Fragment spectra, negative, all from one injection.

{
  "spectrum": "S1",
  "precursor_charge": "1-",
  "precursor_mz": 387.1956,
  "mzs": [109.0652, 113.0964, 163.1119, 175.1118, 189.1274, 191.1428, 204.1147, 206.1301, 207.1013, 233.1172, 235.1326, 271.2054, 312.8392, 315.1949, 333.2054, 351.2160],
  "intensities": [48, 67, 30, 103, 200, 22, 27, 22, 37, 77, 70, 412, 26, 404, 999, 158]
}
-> Peaks explained: 333.2054 C20H29O4-, 315.1949 C20H27O3-, 271.2054 C19H27O-. [M+Cl]- of C20H32O5; probably Prostaglandin E2, CCCCCC(O)C=CC1C(O)CC(=O)C1CC=CCCCC(=O)O or a near isomer. Retention 565 s. Energy setting: 35.
Ranked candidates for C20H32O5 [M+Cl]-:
Prostaglandin E2, CCCCCC(O)C=CC1C(O)CC(=O)C1CC=CCCCC(=O)O: 0.45
Prostaglandin H2, CCCCCC(O)C=CC1C2CC(OO2)C1CC=CCCCC(=O)O: 0.05
other: 0.50

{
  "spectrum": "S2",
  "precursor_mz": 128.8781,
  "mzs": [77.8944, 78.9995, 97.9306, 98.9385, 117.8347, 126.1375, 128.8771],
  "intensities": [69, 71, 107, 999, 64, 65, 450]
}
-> Likely inorganic or metal-containing ion. Retention 565 s. Energy setting: 35.

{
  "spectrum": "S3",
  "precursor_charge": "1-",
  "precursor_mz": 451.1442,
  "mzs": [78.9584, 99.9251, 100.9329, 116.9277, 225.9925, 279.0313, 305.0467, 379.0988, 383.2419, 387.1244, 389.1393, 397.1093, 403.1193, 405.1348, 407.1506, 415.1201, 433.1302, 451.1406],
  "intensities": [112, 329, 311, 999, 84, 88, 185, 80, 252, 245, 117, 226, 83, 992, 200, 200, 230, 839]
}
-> Reads as iron adduct ion (FeC18H34NO6Cl-). Retention 565 s. Energy setting: 35.

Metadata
Source: Homo sapiens
Acquired on: Thermo Fusion Tribrid Orbitrap
This injection: material: colon biopsy; treatment: none (non-IBD control); clinical group: non-IBD control; sample source: Biopsy; chromatography: Reversed phase; ACQUITY UPLC CSH C18 (100 x 1 mm, 1.7 um); factor: Control
Title: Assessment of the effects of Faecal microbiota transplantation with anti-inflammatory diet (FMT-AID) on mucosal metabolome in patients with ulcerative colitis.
